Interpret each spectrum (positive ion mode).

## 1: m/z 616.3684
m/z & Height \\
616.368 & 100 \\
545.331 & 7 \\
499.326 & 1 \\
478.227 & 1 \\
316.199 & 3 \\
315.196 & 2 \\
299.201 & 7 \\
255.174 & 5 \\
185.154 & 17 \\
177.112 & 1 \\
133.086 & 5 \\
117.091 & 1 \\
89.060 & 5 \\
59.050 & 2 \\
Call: Small ions: 133.086 C6H13O3+, 117.091 C6H13O2+, 89.060 C4H9O2+, 59.050 C3H7O+. No formula scored well. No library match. It comes off at 2488 s.

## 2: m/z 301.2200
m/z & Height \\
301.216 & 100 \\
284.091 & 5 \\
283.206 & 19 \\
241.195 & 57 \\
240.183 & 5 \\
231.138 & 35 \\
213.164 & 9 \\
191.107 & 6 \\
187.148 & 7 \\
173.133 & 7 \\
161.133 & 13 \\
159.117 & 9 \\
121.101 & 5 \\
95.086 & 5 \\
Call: Small ions: 95.086 C7H11+. No formula scored well. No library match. It comes off at 2486 s.

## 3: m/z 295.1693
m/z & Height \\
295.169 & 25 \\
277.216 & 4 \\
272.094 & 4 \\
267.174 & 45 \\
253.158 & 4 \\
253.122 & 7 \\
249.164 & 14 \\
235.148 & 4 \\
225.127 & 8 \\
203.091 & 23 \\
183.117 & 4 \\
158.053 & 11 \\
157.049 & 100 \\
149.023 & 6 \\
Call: Ion formula C20H23O2+; adduct and structure open. Much of the strong signal is not assigned to this ion. It comes off at 2433 s.

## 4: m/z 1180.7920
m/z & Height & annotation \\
582.386 & 99 &  \\
564.375 & 11 &  \\
554.391 & 52 &  \\
537.364 & 15 &  \\
511.349 & 100 &  \\
493.338 & 26 &  \\
469.302 & 22 &  \\
440.312 & 46 &  \\
422.301 & 45 &  \\
398.265 & 12 &  \\
394.306 & 7 &  \\
327.227 & 25 &  \\
309.217 & 32 &  \\
86.097 & 10 & C5H12N+ \\
Call: Ion C58H106N11O14+, likely [2M+NH4]+ of C29H51N5O7; structure open. This ion alone may not settle the call. It comes off at 2450 s.

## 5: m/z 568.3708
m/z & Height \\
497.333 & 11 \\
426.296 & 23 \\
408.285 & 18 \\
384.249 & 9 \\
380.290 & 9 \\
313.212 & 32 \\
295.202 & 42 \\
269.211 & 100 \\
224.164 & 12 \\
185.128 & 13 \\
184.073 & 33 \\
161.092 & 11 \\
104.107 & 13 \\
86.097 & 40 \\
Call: Small ions: 161.092 C6H13N2O3+, 104.107 C5H14NO+, 86.097 C5H12N+. Ranked ion formulas (unconfirmed): C28H50N5O7+ 0.14. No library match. It comes off at 2491 s.

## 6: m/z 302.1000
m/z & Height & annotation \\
302.102 & 9 & C16H16NO5+ (precursor) \\
285.095 & 7 &  \\
284.092 & 100 & C16H14NO4+ loss of H2O \\
270.076 & 5 & C15H12NO4+ loss of CH4O \\
269.068 & 3 &  \\
260.092 & 16 & C14H14NO4+ loss of C2H2O \\
256.097 & 3 &  \\
252.065 & 2 &  \\
240.102 & 6 & C15H14NO2+ loss of CH2O3 \\
148.039 & 11 & C8H6NO2+ \\
137.047 & 2 &  \\
Call: Best ion formula, uncertain: C16H16NO5+. It comes off at 2370 s.

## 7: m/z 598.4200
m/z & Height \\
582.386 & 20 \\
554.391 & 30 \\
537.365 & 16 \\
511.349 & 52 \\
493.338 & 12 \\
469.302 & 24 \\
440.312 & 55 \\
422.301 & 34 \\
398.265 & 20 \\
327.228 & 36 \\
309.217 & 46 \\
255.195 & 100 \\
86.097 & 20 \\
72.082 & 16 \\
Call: Small ions: 86.097 C5H12N+, 72.082 C4H10N+. No formula scored well. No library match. It comes off at 2459 s.

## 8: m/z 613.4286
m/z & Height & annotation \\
568.371 & 32 & C28H50N5O7+ loss of C2H7N \\
540.376 & 37 & C27H50N5O6+ loss of C3H7NO \\
497.333 & 100 & C25H45N4O6+ \\
479.323 & 25 & C25H43N4O5+ \\
426.296 & 88 &  \\
408.286 & 61 &  \\
384.249 & 25 &  \\
380.291 & 25 &  \\
323.233 & 27 &  \\
313.212 & 66 &  \\
295.202 & 64 & C16H27N2O3+ \\
185.129 & 25 & C9H17N2O2+ \\
86.097 & 64 & C5H12N+ \\
72.082 & 24 & C4H10N+ \\
Call: [M+NH4]+ of C30H53N5O7; a weak lead is Isariin B, CCCCCCC1CC(=O)NCC(=O)NC(C(C)C)C(=O)NC(CC(C)C)C(=O)NC(C)C(=O)NC(C(C)C)C(=O)O1 or something close to it. Class: Peptidomimetics. It comes off at 2359 s.

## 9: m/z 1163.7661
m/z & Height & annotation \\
582.386 & 50 &  \\
554.391 & 50 &  \\
537.365 & 24 &  \\
511.349 & 100 &  \\
493.339 & 17 &  \\
483.318 & 12 &  \\
469.302 & 33 &  \\
441.308 & 11 &  \\
440.312 & 75 &  \\
422.301 & 47 &  \\
398.265 & 23 &  \\
327.227 & 48 &  \\
309.217 & 47 &  \\
86.097 & 14 & C5H12N+ \\
Call: Ion C58H103N10O14+, likely [2M+H]+ of C29H51N5O7; structure open. This ion alone may not settle the call. It comes off at 2458 s.

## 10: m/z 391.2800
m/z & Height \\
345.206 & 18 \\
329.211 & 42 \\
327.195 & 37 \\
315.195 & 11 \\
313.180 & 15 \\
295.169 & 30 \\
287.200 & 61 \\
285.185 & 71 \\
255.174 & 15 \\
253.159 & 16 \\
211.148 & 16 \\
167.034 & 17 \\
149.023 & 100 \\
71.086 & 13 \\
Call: Small ions: 71.086 C5H11+. No formula scored well. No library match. It comes off at 2375 s.

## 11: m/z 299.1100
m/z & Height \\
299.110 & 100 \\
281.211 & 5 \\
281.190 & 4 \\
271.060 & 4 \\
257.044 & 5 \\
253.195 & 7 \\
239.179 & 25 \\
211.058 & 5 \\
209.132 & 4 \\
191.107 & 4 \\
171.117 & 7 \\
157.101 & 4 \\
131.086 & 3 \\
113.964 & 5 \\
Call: Small ions: 171.117 C13H15+, 157.101 C12H13+, 131.086 C10H11+. No formula scored well. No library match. It comes off at 2475 s.

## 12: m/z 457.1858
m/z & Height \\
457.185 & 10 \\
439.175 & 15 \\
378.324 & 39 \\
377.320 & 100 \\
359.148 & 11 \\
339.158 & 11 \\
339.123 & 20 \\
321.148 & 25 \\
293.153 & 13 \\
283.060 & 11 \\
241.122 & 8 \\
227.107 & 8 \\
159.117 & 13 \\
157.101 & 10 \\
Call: Ion formula C25H29O8+; adduct and structure open. It comes off at 2403 s.

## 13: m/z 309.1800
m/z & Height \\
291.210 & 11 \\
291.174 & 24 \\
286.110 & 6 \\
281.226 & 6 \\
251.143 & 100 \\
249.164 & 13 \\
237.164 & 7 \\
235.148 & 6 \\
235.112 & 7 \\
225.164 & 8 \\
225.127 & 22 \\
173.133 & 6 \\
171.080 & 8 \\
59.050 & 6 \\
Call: Probably not a sample metabolite as such: calcium adduct ion, CaC16H31NS+. It comes off at 2385 s.

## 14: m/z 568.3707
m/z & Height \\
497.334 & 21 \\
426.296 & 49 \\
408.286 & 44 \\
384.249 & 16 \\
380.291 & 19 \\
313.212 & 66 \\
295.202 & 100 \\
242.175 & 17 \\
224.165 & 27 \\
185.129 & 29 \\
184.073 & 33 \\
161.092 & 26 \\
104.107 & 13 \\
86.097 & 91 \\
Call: Small ions: 161.092 C6H13N2O3+, 104.107 C5H14NO+, 86.097 C5H12N+. Ranked ion formulas (unconfirmed): C28H50N5O7+ 0.42. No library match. It comes off at 2442 s.

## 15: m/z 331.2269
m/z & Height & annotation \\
331.227 & 19 & C21H31O3+ (precursor) \\
313.216 & 58 & C21H29O2+ loss of H2O \\
295.206 & 15 & C21H27O+ loss of 2 H2O \\
285.221 & 24 & C20H29O+ loss of CH2O2 \\
257.154 & 16 & C17H21O2+ loss of C4H10O \\
243.138 & 14 & C16H19O2+ loss of C5H12O \\
217.050 & 42 &  \\
215.107 & 19 & C14H15O2+ \\
201.091 & 18 & C13H13O2+ \\
189.055 & 18 & C11H9O3+ \\
187.075 & 100 & C12H11O2+ \\
123.117 & 28 & C9H15+ \\
98.985 & 35 &  \\
91.055 & 22 & C7H7+ \\
Call: Ion C21H31O3+, likely [M+H]+ of C21H30O3; structure open. It comes off at 2481 s.

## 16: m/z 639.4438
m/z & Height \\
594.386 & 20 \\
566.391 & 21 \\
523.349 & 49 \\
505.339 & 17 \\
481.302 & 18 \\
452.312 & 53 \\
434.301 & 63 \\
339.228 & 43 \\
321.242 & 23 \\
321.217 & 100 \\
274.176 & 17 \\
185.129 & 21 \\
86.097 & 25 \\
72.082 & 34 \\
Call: Neutral losses: C2H7N to 594.386. Small ions: 86.097 C5H12N+, 72.082 C4H10N+. No formula scored well. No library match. It comes off at 2412 s.

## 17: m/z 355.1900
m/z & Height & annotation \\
355.190 & 58 & C22H27O4+ (precursor) \\
339.031 & 11 &  \\
337.180 & 26 & C22H25O3+ loss of H2O \\
309.185 & 13 & C21H25O2+ loss of CH2O2 \\
300.087 & 53 &  \\
295.205 & 14 &  \\
295.169 & 100 & C20H23O2+ loss of C2H4O2 \\
283.060 & 95 &  \\
267.174 & 43 & C19H23O+ loss of C3H4O3 \\
249.184 & 12 &  \\
249.164 & 24 & C19H21+ \\
249.091 & 12 &  \\
239.143 & 11 & C17H19O+ \\
221.096 & 11 & C16H13O+ \\
Call: Best ion formula, uncertain: C22H27O4+. It comes off at 2426 s.

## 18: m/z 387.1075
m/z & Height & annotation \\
369.242 & 16 &  \\
369.097 & 34 & C20H17O7+ loss of H2O \\
351.086 & 29 & C20H15O6+ loss of 2 H2O \\
341.211 & 13 &  \\
331.130 & 100 &  \\
327.232 & 14 &  \\
327.086 & 10 & C18H15O6+ loss of C2H4O2 \\
311.055 & 18 & C17H11O6+ loss of C3H8O2 \\
309.221 & 27 &  \\
301.034 & 13 & C15H9O7+ loss of C5H10O \\
299.055 & 67 & C16H11O6+ loss of C4H8O2 \\
285.039 & 51 & C15H9O6+ \\
267.174 & 13 &  \\
71.050 & 13 & C4H7O+ \\
Call: Ion C20H19O8+, likely [M+H]+ of C20H18O8; structure open. It comes off at 2465 s.
Ranked candidates for C20H18O8 [M+H]+: versicolorone, CC(=O)CCC(CO)c1c(O)cc2c(c1O)C(=O)c1c(O)cc(O)cc1C2=O, p=15% | CC(=O)CCCC(O)c1c(O)cc2c(c1O)C(=O)c1c(O)cc(O)cc1C2=O, p=10% | not listed, p=75%

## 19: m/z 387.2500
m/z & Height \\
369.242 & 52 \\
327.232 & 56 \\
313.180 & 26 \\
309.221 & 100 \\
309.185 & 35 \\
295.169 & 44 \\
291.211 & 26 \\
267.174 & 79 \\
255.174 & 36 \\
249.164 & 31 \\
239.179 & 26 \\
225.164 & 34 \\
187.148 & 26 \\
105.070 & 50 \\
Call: Small ions: 105.070 C8H9+. No formula scored well. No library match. It comes off at 2364 s.

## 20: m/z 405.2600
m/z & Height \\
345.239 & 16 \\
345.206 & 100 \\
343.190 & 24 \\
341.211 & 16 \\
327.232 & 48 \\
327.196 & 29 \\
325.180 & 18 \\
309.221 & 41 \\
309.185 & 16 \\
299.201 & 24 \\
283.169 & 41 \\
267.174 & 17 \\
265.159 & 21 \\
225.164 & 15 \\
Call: Neutral losses: C2H4O2 to 345.239. No formula scored well. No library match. It comes off at 2371 s.

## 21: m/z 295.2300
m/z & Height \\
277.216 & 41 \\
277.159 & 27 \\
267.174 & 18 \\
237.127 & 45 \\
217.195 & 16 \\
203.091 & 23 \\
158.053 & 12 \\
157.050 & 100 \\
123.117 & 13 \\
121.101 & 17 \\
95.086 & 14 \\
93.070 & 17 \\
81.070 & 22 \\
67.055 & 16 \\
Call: Small ions: 95.086 C7H11+, 93.070 C7H9+, 81.070 C6H9+, 67.055 C5H7+. No formula scored well. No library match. It comes off at 2368 s.

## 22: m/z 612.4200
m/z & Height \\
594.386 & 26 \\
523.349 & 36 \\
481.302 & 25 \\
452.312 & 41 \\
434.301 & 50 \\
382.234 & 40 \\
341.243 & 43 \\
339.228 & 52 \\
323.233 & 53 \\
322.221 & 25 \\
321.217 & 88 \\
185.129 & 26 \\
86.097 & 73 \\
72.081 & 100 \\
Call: Small ions: 86.097 C5H12N+, 72.081 C4H10N+. No formula scored well. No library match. It comes off at 2416 s.

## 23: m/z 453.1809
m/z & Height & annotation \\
453.181 & 7 & C28H25N2O4+ (precursor) \\
421.155 & 20 & C27H21N2O3+ loss of CH4O \\
397.118 & 13 & C24H17N2O4+ loss of C4H8 \\
393.159 & 100 & C26H21N2O2+ loss of C2H4O2 \\
385.118 & 29 & C23H17N2O4+ loss of C5H8 \\
365.165 & 18 & C25H21N2O+ loss of C3H4O3 \\
365.092 & 18 & C23H13N2O3+ loss of C5H12O \\
337.097 & 12 & C22H13N2O2+ \\
309.102 & 6 & C21H13N2O+ \\
285.206 & 11 &  \\
276.102 & 13 & C18H14NO2+ \\
248.107 & 12 & C17H14NO+ \\
241.180 & 11 &  \\
216.065 & 7 & C12H10NO3+ \\
Call: Ion C28H25N2O4+, likely [M+H]+ of C28H24N2O4; structure open. It comes off at 2451 s.

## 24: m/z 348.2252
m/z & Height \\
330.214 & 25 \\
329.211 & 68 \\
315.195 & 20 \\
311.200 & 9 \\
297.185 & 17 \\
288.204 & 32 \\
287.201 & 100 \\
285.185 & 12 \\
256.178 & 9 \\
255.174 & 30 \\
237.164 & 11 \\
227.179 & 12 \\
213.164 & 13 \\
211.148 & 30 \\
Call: Ion C21H31O4+, likely [M+H]+ of C21H30O4; structure open. The selected precursor is its M+1 isotope peak. It comes off at 2367 s.

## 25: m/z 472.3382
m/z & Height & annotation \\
341.243 & 4 &  \\
242.175 & 33 & C13H24NO3+ \\
231.170 & 20 & C11H23N2O3+ \\
157.097 & 2 &  \\
132.102 & 4 &  \\
86.097 & 3 &  \\
72.081 & 100 & C4H10N+ \\
Call: Ion C24H46N3O6+, likely [M+H]+ of C24H45N3O6; structure open. It comes off at 2420 s.

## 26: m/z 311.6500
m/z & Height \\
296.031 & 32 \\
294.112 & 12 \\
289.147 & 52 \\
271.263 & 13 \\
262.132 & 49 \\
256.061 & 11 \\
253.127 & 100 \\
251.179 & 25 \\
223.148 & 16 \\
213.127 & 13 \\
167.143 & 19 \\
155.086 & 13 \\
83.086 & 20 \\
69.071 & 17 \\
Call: Small ions: 83.086 C6H11+, 69.071 C5H9+. No formula scored well. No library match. It comes off at 2394 s.

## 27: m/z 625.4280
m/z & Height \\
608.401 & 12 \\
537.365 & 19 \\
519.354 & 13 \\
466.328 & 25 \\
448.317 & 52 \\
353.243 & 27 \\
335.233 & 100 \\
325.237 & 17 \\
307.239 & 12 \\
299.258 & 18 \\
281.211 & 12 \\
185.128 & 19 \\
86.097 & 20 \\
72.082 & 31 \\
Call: Neutral losses: NH3 to 608.401. Small ions: 86.097 C5H12N+, 72.082 C4H10N+. No formula scored well. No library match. It comes off at 2490 s.

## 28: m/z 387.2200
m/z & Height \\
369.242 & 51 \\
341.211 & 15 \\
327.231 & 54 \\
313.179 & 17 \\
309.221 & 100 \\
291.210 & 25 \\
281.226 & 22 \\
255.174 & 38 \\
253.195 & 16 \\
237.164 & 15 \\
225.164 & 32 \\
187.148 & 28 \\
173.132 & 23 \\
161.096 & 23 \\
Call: Small ions: 173.132 C13H17+. No formula scored well. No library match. It comes off at 2380 s.

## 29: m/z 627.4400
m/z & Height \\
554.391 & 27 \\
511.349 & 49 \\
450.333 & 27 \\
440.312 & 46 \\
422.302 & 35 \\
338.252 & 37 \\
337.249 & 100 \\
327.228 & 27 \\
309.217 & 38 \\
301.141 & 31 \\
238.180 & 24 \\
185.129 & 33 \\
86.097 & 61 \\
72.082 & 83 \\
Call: Small ions: 86.097 C5H12N+, 72.082 C4H10N+. No formula scored well. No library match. It comes off at 2473 s.

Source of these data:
Organism: Aspergillus nidulans
Instrument: Q Exactive
Preparation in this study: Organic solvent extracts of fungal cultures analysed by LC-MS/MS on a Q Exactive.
Run details: genotype: wild type; extract: organic solvent extract; strain: FGSC A4
Data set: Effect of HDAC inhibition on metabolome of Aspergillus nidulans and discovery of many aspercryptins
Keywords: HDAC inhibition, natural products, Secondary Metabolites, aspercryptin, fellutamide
